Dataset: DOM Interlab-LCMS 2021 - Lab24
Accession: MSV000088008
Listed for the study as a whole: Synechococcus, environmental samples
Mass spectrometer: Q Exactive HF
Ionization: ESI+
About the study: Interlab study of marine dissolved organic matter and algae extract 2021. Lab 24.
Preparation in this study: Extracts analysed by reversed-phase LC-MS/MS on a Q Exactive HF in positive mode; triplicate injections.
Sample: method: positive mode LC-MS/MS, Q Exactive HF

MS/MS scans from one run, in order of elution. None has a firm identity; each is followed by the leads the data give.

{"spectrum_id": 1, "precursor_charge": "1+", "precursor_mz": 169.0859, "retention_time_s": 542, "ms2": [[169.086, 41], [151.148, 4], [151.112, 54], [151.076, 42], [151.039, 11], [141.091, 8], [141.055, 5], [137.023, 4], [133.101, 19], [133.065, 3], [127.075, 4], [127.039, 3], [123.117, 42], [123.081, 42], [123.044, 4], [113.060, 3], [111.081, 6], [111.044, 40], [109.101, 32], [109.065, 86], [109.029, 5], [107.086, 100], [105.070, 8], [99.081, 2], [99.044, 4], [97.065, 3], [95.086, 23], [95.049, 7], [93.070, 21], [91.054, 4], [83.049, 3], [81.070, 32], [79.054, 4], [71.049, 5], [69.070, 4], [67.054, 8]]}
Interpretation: Losses from the precursor: H2O to 151.076, CH2O2 to 123.081, C2H4O2 to 109.065, C2H2O3 to 95.086. Small ions: 151.076 C9H11O2+, 141.091 C8H13O2+, 123.081 C8H11O+, 111.081 C7H11O+, 111.044 C6H7O2+, 109.101 C8H13+, 109.065 C7H9O+, 109.029 C6H5O2+, 107.086 C8H11+, 105.070 C8H9+, 95.086 C7H11+, 95.049 C6H7O+, 93.070 C7H9+, 81.070 C6H9+, 67.054 C5H7+. Formula: undetermined. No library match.

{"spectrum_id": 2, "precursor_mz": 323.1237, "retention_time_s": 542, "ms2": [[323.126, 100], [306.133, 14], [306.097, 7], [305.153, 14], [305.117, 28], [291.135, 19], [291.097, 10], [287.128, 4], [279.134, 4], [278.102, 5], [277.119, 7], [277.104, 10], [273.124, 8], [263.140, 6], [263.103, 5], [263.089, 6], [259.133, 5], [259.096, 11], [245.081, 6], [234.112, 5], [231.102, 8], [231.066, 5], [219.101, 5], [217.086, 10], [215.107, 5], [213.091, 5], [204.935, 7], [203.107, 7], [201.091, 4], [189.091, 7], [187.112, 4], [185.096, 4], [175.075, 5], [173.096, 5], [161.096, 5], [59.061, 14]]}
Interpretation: Losses from the precursor: NH3 to 306.097, CH4O to 291.097, CH2O2 to 277.119, C2H4O2 to 263.103. Small ions: 59.061 C2H7N2+. Formula: undetermined. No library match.

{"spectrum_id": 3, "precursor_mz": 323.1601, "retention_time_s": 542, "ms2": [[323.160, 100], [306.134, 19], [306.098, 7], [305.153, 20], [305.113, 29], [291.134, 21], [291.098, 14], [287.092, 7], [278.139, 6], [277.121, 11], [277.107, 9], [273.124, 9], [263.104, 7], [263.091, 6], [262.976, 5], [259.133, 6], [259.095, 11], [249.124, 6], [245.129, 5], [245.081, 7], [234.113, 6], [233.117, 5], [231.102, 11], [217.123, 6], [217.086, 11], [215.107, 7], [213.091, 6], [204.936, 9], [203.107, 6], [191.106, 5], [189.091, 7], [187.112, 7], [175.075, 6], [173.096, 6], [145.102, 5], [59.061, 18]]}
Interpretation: Composition C16H23N2O5+; not identified further.
Peaks:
59.061 C2H7N2+
145.102 C11H13+
173.096 C12H13O+
175.075 C11H11O2+
187.112 C13H15O+
189.091 C12H13O2+
191.106 C12H15O2+
203.107 C13H15O2+
213.091 C14H13O2+
215.107 C14H15O2+
217.086 C13H13O3+
217.123 C14H17O2+
231.102 C14H15O3+ loss of C2H8N2O2
233.117 C14H17O3+ loss of C2H6N2O2
234.113 C13H16NO3+ loss of C3H7NO2
245.081 C14H13O4+ loss of C2H10N2O
245.129 C14H17N2O2+ loss of C2H6O3
249.124 C13H17N2O3+ loss of C3H6O2
263.091 C14H15O5+ loss of C2H8N2
273.124 C15H17N2O3+ loss of CH6O2
277.107 C15H17O5+ loss of CH6N2
278.139 C15H20NO4+ loss of CH3NO
291.134 C15H19N2O4+ loss of CH4O
306.134 C16H20NO5+ loss of NH3
323.160 C16H23N2O5+ precursor

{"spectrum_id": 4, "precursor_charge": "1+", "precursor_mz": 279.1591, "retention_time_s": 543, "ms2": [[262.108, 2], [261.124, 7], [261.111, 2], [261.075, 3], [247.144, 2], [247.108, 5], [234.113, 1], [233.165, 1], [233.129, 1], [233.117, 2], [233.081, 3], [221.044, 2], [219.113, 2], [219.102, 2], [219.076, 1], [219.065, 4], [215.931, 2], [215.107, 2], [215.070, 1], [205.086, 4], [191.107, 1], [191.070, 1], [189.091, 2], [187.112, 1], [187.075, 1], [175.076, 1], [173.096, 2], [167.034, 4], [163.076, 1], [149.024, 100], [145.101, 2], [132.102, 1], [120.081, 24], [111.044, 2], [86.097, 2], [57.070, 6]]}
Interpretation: Small ions: 120.081 C8H10N+, 57.070 C4H9+. Tentative formulas, best first: C16H23O4+ (46% of fragment height). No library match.

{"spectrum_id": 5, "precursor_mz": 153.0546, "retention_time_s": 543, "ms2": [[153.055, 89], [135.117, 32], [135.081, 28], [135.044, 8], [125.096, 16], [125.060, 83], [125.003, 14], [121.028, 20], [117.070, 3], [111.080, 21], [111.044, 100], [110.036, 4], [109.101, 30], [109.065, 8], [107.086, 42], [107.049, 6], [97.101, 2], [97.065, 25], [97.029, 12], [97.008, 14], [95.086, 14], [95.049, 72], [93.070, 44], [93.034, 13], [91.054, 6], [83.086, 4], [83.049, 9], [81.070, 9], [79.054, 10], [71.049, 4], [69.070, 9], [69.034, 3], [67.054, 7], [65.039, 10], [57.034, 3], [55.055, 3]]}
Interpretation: Ion C8H9O3+, likely [M+H]+ of C8H8O3; structure open.
Peaks:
65.039 C5H5+ loss of C3H4O3
67.054 C5H7+ loss of C3H2O3
69.070 C5H9+ loss of C3O3
71.049 C4H7O+ loss of C4H2O2
79.054 C6H7+ loss of C2H2O3
81.070 C6H9+ loss of C2O3
83.049 C5H7O+ loss of C3H2O2
91.054 C7H7+ loss of CH2O3
93.034 C6H5O+ loss of C2H4O2
95.049 C6H7O+ loss of C2H2O2
97.029 C5H5O2+ loss of C3H4O
97.065 C6H9O+ loss of C2O2
107.049 C7H7O+ loss of CH2O2
109.065 C7H9O+ loss of CO2
111.044 C6H7O2+ loss of C2H2O
121.028 C7H5O2+ loss of CH4O
125.060 C7H9O2+ loss of CO
135.044 C8H7O2+ loss of H2O
153.055 C8H9O3+ precursor

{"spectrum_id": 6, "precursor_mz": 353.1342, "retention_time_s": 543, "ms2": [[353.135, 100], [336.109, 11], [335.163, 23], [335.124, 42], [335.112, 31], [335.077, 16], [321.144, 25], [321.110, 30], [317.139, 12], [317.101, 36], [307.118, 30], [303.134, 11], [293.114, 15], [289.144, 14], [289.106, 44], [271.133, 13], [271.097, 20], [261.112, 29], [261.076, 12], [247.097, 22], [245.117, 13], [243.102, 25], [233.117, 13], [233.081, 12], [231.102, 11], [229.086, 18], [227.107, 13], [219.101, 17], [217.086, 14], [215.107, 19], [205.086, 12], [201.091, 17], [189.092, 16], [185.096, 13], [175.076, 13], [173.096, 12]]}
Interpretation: Best ion formula, uncertain: C16H21N2O7+. This spectrum alone may not be enough to confirm it.
Peaks:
173.096 C12H13O+
175.076 C11H11O2+
185.096 C13H13O+
189.092 C12H13O2+
201.091 C13H13O2+
205.086 C12H13O3+
215.107 C14H15O2+
217.086 C13H13O3+
219.101 C13H15O3+
227.107 C15H15O2+
229.086 C14H13O3+
231.102 C14H15O3+
233.081 C13H13O4+
233.117 C14H17O3+
243.102 C15H15O3+
245.117 C15H17O3+
247.097 C14H15O4+
261.076 C14H13O5+ loss of C2H8N2O2
261.112 C15H17O4+ loss of CH4N2O3
293.114 C14H17N2O5+ loss of C2H4O2
335.124 C16H19N2O6+ loss of H2O
336.109 C16H18NO7+ loss of NH3
353.135 C16H21N2O7+ precursor

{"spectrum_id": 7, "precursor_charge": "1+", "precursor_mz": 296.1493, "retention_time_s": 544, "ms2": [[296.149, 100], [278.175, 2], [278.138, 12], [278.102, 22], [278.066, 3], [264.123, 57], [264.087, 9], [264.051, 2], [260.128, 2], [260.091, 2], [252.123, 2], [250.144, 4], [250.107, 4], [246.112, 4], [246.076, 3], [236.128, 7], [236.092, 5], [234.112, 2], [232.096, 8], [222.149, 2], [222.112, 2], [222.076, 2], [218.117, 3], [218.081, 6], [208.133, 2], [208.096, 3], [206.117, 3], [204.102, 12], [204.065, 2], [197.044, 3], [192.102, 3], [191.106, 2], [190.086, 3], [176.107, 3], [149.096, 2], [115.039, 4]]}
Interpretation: Ion C15H22NO5+, likely [M+H]+ of C15H21NO5; structure open.
Peaks:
115.039 C5H7O3+
176.107 C11H14NO+
190.086 C11H12NO2+
192.102 C11H14NO2+
197.044 C9H9O5+ loss of C6H13N
204.102 C12H14NO2+ loss of C3H8O3
206.117 C12H16NO2+ loss of C3H6O3
208.096 C11H14NO3+ loss of C4H8O2
218.081 C12H12NO3+ loss of C3H10O2
218.117 C13H16NO2+ loss of C2H6O3
232.096 C13H14NO3+ loss of C2H8O2
236.092 C12H14NO4+ loss of C3H8O
236.128 C13H18NO3+ loss of C2H4O2
246.112 C14H16NO3+ loss of CH6O2
250.107 C13H16NO4+ loss of C2H6O
250.144 C14H20NO3+ loss of CH2O2
264.123 C14H18NO4+ loss of CH4O
278.138 C15H20NO4+ loss of H2O
296.149 C15H22NO5+ precursor

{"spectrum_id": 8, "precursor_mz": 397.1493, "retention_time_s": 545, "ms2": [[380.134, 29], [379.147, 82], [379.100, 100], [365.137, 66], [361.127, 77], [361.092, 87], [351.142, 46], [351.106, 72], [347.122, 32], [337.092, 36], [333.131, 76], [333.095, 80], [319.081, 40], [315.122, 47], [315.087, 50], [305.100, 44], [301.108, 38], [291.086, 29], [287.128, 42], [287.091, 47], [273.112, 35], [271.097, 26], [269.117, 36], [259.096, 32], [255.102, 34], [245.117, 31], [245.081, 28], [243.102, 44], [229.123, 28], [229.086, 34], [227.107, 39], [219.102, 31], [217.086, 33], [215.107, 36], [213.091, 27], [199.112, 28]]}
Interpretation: Best ion formula, uncertain: C19H25O9+. This spectrum alone may not be enough to confirm it.
Peaks:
199.112 C14H15O+
213.091 C14H13O2+
215.107 C14H15O2+
217.086 C13H13O3+
219.102 C13H15O3+
227.107 C15H15O2+
229.086 C14H13O3+
229.123 C15H17O2+
243.102 C15H15O3+
245.081 C14H13O4+
245.117 C15H17O3+
255.102 C16H15O3+
259.096 C15H15O4+
269.117 C17H17O3+
271.097 C16H15O4+
273.112 C16H17O4+
287.091 C16H15O5+
287.128 C17H19O4+
301.108 C17H17O5+ loss of C2H8O4
315.087 C17H15O6+ loss of C2H10O3
319.081 C16H15O7+ loss of C3H10O2
337.092 C16H17O8+ loss of C3H8O
